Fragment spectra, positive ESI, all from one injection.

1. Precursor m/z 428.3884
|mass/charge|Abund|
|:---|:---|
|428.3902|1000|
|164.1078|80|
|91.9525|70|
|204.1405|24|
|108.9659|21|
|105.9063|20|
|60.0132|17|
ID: Best ion formula, uncertain: C29H50NO+. Another ion of the same compound would help confirm this. RT 6.4 min. Energy setting: 27.5.

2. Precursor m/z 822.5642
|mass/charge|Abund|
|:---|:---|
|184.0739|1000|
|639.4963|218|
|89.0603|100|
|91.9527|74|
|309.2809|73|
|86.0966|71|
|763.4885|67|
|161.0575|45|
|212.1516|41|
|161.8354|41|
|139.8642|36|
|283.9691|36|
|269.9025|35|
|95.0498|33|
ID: A weak lead: PC 38:6;O, C46H80NO9P, [M+H]+. Estimated probability 0.57. RT 6.6 min. Energy setting: 27.5.
Peaks: 86.0966 = C5H12N+; 184.0739 = C5H15NO4P+; 309.2809 = C20H37O2+; 763.4885 = C43H72O9P+ (loss of C3H9N)

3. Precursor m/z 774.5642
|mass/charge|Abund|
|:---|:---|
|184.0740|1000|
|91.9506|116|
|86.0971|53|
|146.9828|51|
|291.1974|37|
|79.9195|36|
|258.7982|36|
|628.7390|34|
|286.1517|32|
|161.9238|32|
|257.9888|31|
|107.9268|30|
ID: C42H81NO9P+; most likely C42H80NO9P as [M+H]+. No structure assigned. Class: Glycerophospholipids. Estimated probability 0.73. RT 6.6 min. Energy setting: 27.5.
Peaks: 86.0971 = C5H12N+; 184.0740 = C5H15NO4P+

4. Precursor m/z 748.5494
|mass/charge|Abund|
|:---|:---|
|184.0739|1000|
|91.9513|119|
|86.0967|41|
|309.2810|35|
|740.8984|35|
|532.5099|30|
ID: C40H79NO9P+; most likely C40H78NO9P as [M+H]+. No structure assigned. Class: Glycerophospholipids. Estimated probability 0.79. RT 6.7 min. Energy setting: 27.5.
Peaks: 86.0967 = C5H12N+; 184.0739 = C5H15NO4P+

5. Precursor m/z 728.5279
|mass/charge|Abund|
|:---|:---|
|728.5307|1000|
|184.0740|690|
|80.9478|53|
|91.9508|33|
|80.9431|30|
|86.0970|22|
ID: [M+H]+ of PC 32:3, C40H74NO8P. This scan alone may not settle the call. Estimated probability 0.90. RT 6.4 min. Energy setting: 27.5.
Peaks: 184.0740 = C5H15NO4P+; 728.5307 = C40H75NO8P+ (precursor)

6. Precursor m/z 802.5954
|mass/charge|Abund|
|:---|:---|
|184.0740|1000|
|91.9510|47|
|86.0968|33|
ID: Likely the lipid PC 36:2;O (C44H84NO9P, [M+H]+). This scan alone may not settle the call. Estimated probability 0.87. RT 6.4 min. Energy setting: 27.5.
Peaks: 184.0740 = C5H15NO4P+

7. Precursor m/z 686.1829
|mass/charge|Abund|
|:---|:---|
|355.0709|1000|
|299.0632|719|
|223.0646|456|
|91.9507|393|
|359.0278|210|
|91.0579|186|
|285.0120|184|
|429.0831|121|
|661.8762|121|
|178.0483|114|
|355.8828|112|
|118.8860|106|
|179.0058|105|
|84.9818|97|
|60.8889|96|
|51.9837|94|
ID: Reads as siloxane background ion. Estimated probability 0.95. RT 6.4 min. Energy setting: 27.5.

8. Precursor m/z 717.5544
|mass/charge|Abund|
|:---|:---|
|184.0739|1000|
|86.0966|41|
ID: C39H78N2O7P+; most likely C39H77N2O7P as [M+H]+. No structure assigned. Estimated probability 0.89. RT 6.6 min. Energy setting: 27.5.
Peaks: 86.0966 = C5H12N+; 184.0739 = C5H15NO4P+

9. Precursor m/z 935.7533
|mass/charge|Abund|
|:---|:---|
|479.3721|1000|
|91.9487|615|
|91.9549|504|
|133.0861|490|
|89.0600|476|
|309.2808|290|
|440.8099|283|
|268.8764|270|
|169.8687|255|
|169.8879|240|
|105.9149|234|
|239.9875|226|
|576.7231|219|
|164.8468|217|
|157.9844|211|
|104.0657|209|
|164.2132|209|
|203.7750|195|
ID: Best ion formula, uncertain: C54H104NaO10+. Another ion of the same compound would help confirm this. Some main peaks are unassigned, so the spectrum may be mixed. RT 6.7 min. Energy setting: 27.5.

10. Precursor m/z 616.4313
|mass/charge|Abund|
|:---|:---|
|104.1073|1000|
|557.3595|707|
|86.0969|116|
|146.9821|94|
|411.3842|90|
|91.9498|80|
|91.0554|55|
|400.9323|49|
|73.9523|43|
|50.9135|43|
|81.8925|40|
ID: Best ion formula, uncertain: C31H64NNaO7P+. Class: Glycerophospholipids. Estimated probability 0.64. RT 6.6 min. Energy setting: 27.5.
Peaks: 86.0969 = C5H12N+; 91.0554 = C7H7+; 104.1073 = C5H14NO+; 146.9821 = C2H5NaO4P+; 411.3842 = C26H51O3+; 557.3595 = C28H55NaO7P+ (loss of C3H9N)

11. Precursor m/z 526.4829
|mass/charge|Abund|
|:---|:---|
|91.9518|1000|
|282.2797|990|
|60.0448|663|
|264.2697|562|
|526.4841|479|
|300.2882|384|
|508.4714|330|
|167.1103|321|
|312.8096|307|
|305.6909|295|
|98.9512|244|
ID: Best ion formula, uncertain: C32H64NO4+. Class: Sphingolipids. Estimated probability 0.89. RT 6.4 min. Energy setting: 27.5.
Peaks: 60.0448 = C2H6NO+; 264.2697 = C18H34N+; 282.2797 = C18H36NO+; 300.2882 = C18H38NO2+; 508.4714 = C32H62NO3+ (loss of H2O); 526.4841 = C32H64NO4+ (precursor)

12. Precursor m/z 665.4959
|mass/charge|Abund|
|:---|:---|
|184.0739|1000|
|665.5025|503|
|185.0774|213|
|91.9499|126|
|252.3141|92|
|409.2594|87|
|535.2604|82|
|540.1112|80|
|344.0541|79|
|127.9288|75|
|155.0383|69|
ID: Likely the lipid PC 27:0 (C35H70NO8P, [M+H]+). What was isolated is the M+1 isotope of that ion. Estimated probability 0.89. RT 6.4 min. Energy setting: 27.5.

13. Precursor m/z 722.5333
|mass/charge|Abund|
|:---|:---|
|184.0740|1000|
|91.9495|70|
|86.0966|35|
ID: A weak lead: PC 30:0;O, C38H76NO9P, [M+H]+. Estimated probability 0.73. RT 6.5 min. Energy setting: 27.5.
Peaks: 184.0740 = C5H15NO4P+

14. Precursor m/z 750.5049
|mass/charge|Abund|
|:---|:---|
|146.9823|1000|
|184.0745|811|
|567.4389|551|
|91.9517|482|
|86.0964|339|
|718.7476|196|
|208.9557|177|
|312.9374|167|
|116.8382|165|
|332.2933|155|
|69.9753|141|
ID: C40H74NNaO8P+; most likely C40H74NO8P as [M+Na]+. No structure assigned. Class: Glycerophospholipids. This scan alone may not settle the call. Estimated probability 0.74. RT 6.5 min. Energy setting: 27.5.
Peaks: 86.0964 = C5H12N+; 146.9823 = C2H5NaO4P+

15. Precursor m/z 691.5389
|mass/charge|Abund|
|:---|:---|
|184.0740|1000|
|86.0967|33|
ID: Likely the lipid SM 32:1;O3 (C37H75N2O7P, [M+H]+). This scan alone may not settle the call. Estimated probability 0.75. RT 6.4 min. Energy setting: 27.5.
Peaks: 184.0740 = C5H15NO4P+

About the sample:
Source: Mus musculus
MS platform: Thermo Q Exactive Orbitrap
Study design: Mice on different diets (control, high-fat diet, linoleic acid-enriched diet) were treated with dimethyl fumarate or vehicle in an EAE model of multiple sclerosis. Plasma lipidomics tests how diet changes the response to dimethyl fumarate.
Medium: linoleic acid-enriched diet
Material: blood plasma
Treatment: dimethyl fumarate
Sample metadata: sample source: Plasma; chromatography: Reversed phase; Thermo Acclaim C30 (150 x 2.1mm,3um)
Data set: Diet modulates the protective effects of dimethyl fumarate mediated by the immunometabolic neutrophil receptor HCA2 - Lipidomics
